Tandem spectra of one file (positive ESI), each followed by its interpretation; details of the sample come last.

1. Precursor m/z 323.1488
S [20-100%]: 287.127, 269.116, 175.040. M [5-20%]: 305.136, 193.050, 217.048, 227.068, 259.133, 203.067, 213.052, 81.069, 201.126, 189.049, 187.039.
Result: Mass differences fit 2 H2O to 287.127, 3 H2O to 269.116, CH2O2 + H2O to 259.133. C17H23O6+; most likely C17H22O6 as [M+H]+. No structure assigned. Estimated probability 0.89. Retention time: 4.2 min.

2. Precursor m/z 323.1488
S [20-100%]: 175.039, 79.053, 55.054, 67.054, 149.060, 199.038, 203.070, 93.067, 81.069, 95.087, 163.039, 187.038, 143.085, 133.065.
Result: Likely metal adduct ion. Estimated probability 0.61. Retention time: 4.2 min.

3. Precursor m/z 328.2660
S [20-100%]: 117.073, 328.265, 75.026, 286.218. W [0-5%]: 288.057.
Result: Mass differences fit C3H6 to 286.218. Tentative formulas, best first: C19H38NOS+ (score 0.31, explains 68%). Retention time: 4.2 min.

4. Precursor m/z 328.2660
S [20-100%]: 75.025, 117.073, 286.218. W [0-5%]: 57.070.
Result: Mass differences fit C3H6 to 286.218. Tentative formulas, best first: C19H38NOS+ (score 0.36, explains 79%). Retention time: 4.2 min.

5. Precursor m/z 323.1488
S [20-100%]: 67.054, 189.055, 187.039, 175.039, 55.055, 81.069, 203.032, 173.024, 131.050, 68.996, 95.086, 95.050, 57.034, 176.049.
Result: Likely metal adduct ion. Estimated probability 0.61. Retention time: 4.2 min.

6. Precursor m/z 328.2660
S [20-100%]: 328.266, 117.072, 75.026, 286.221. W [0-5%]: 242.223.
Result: Mass differences fit C3H6 to 286.221. Tentative formulas, best first: C19H38NOS+ (score 0.22, explains 76%). Retention time: 4.2 min.

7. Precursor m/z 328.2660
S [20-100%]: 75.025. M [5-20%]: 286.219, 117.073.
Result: Mass differences fit C3H6 to 286.219. Tentative formulas, best first: C19H38NOS+ (score 0.27, explains 81%). Retention time: 4.2 min.

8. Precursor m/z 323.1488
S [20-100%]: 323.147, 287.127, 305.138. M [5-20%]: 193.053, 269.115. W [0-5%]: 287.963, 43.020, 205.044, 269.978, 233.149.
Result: Mass differences fit H2O to 305.138, 2 H2O to 287.127. C17H23O6+; most likely C17H22O6 as [M+H]+. No structure assigned. Estimated probability 0.86. Retention time: 4.2 min.

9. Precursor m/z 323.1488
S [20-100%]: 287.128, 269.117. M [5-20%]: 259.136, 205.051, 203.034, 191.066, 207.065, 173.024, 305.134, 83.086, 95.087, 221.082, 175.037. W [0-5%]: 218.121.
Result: Mass differences fit 2 H2O to 287.128, 3 H2O to 269.117. C17H23O6+; most likely C17H22O6 as [M+H]+. No structure assigned. This scan alone may not settle the call. Estimated probability 0.74. Retention time: 4.2 min.

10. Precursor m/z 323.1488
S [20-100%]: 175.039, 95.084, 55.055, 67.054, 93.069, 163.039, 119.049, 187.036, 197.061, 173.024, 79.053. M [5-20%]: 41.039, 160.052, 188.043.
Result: Tentative composition C17H23O6+. Estimated probability 0.77. Retention time: 4.2 min.

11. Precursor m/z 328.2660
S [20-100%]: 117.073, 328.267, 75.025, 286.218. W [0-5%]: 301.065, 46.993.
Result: Mass differences fit C3H6 to 286.218. Tentative formulas, best first: C19H38NOS+ (score 0.32, explains 72%). Retention time: 4.3 min.

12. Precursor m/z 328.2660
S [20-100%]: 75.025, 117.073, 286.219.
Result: Mass differences fit C3H6 to 286.219. Tentative formulas, best first: C19H38NOS+ (score 0.32, explains 79%). Retention time: 4.3 min.

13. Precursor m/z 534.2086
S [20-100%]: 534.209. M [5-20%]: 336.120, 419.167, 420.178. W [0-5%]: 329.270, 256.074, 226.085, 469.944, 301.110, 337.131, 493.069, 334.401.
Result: C28H33NNaO8+; most likely C28H33NO8 as [M+Na]+. No structure assigned. Estimated probability 0.73. Retention time: 4.3 min.

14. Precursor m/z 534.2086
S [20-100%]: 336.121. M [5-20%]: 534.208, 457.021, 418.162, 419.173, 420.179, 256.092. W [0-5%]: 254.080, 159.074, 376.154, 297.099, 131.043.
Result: C28H33NNaO8+; most likely C28H33NO8 as [M+Na]+. No structure assigned. This scan alone may not settle the call. Estimated probability 0.71. Retention time: 4.3 min.

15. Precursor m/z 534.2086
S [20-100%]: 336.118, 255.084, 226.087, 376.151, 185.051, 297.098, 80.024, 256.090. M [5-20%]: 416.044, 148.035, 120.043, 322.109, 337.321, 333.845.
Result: C28H33NNaO8+; most likely C28H33NO8 as [M+Na]+. No structure assigned. This scan alone may not settle the call. Estimated probability 0.71. Retention time: 4.3 min.

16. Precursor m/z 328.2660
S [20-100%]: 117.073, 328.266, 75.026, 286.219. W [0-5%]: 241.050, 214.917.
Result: Mass differences fit C3H6 to 286.219. Tentative formulas, best first: C19H38NOS+ (score 0.33, explains 64%). Retention time: 4.3 min.

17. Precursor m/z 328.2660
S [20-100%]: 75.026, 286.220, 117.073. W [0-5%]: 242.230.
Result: Mass differences fit C3H6 to 286.220. Tentative formulas, best first: C19H38NOS+ (score 0.34, explains 86%). Retention time: 4.3 min.

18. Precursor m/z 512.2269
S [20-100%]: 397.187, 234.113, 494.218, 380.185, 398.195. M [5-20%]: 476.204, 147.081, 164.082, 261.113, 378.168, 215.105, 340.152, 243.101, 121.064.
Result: Mass differences fit H2O to 494.218, 2 H2O to 476.204, C5H8O4 to 380.185. C28H34NO8+; most likely C28H33NO8 as [M+H]+. No structure assigned. Estimated probability 0.73. Retention time: 4.3 min.
Candidates for C28H33NO8 [M+H]+, with the chance of each: Sorbicillamine B, CC=CC=CC(O)=C1C(O)=C(C)C(=O)C2(C)OC3(O)C(C)(O)C4=NC(C=CC)CC(=O)C4=C(O)C3(C)C12: 17%; CC=CC=CC(=O)C1=C(N)C(C)(O)C2(O)OC3(C)C(=O)C(C)=C(O)C(=C(O)C=CC=CC)C3C2(C)C1=O: 4%; other: 79%

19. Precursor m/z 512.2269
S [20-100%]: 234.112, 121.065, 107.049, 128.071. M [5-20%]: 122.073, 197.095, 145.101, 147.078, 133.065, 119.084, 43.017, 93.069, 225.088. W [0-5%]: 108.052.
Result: Tentative composition C28H34NO8+. Estimated probability 0.57. Retention time: 4.3 min.

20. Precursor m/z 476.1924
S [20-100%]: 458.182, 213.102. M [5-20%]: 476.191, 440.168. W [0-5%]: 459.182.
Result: Mass differences fit H2O to 458.182. C25H26N5O5+; most likely C25H25N5O5 as [M+H]+. No structure assigned. Estimated probability 0.88. Retention time: 4.3 min.
Candidates for C25H25N5O5 [M+H]+, with the chance of each: CC1(C)NC2N(C1=O)c1ccccc1C2(O)CC1C(=O)NC(C)(O)c2nc3ccccc3c(=O)n21 (in silico): 17%; other: 83%

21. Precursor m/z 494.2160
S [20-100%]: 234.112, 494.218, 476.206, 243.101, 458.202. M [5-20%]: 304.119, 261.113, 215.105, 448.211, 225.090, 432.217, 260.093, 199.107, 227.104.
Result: Mass differences fit H2O to 476.206, CH2O2 to 448.211. Tentative composition C28H32NO7+. This scan alone may not settle the call. Estimated probability 0.79. Retention time: 4.3 min.
Candidates for C28H31NO7 [M+H]+, with the chance of each: CCOC(=O)C1=C(C)NC2=C(C(=O)CCC2)C1c1cc(C(C)(C)C)c2oc(=O)c(C(=O)OC)cc2c1: 7%; CCOC(=O)C1=C(C)NC2=C(C(=O)CCC2)C1c1cc(C(C)CC)c2oc(=O)c(C(=O)OC)cc2c1: 6%; other: 87%

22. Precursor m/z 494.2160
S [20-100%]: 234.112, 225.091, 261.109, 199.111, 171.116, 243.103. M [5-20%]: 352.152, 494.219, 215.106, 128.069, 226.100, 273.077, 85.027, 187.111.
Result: Tentative composition C28H32NO7+. Estimated probability 0.55. Retention time: 4.3 min.
Candidates for C28H31NO7 [M+H]+, with the chance of each: CCOC(=O)C1=C(C)NC2=C(C(=O)CCC2)C1c1cc(C(C)(C)C)c2oc(=O)c(C(=O)OC)cc2c1: 7%; CCOC(=O)C1=C(C)NC2=C(C(=O)CCC2)C1c1cc(C(C)CC)c2oc(=O)c(C(=O)OC)cc2c1: 6%; CCOC(CCC=CC(=O)O)C(OC(=O)Nc1cccc2ccccc12)c1ccccc1OCCO: 5%; other: 82%

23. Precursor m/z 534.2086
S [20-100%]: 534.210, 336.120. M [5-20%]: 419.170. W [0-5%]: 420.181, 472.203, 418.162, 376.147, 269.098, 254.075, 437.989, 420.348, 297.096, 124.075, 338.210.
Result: C28H33NNaO8+; most likely C28H33NO8 as [M+Na]+. No structure assigned. Estimated probability 0.75. Retention time: 4.3 min.

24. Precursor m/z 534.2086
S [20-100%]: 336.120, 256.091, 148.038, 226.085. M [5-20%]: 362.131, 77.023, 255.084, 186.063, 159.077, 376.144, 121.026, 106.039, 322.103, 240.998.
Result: C28H33NNaO8+; most likely C28H33NO8 as [M+Na]+. No structure assigned. This scan alone may not settle the call. Estimated probability 0.71. Retention time: 4.3 min.

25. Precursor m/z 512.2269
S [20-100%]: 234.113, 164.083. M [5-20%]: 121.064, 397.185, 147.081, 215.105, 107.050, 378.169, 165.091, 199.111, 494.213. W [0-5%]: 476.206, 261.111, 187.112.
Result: Tentative composition C28H34NO8+. Estimated probability 0.77. Retention time: 4.3 min.

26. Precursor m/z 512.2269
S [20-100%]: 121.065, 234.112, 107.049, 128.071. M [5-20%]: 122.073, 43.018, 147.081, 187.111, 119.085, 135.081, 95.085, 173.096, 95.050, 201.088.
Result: Tentative composition C28H34NO8+. Estimated probability 0.57. Retention time: 4.3 min.

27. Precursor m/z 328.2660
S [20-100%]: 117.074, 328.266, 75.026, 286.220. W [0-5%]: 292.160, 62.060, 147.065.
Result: Mass differences fit C3H6 to 286.220. Tentative formulas, best first: C19H38NOS+ (score 0.32, explains 64%). Retention time: 4.3 min.

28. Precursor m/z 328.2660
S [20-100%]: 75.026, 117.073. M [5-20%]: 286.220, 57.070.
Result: Mass differences fit C3H6 to 286.220. Low-mass fragments fit 57.070 C4H9+. Tentative formulas, best first: C19H38NOS+ (score 0.50, explains 75%). If right, neutral C19H37NOS, [M+H]+. Retention time: 4.3 min.

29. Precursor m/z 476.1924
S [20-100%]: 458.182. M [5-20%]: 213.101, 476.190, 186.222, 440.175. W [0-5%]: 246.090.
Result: Mass differences fit H2O to 458.182. C25H26N5O5+; most likely C25H25N5O5 as [M+H]+. No structure assigned. Likely class: Diazanaphthalenes. Estimated probability 0.88. Retention time: 4.3 min.
Candidates for C25H25N5O5 [M+H]+, with the chance of each: CC1(C)NC2N(C1=O)c1ccccc1C2(O)CC1C(=O)NC(C)(O)c2nc3ccccc3c(=O)n21 (in silico): 17%; other: 83%

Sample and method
Sample origin: Penicillium atrosanguineum
Acquired on: 6545 Q-TOF LC/MS
Preparation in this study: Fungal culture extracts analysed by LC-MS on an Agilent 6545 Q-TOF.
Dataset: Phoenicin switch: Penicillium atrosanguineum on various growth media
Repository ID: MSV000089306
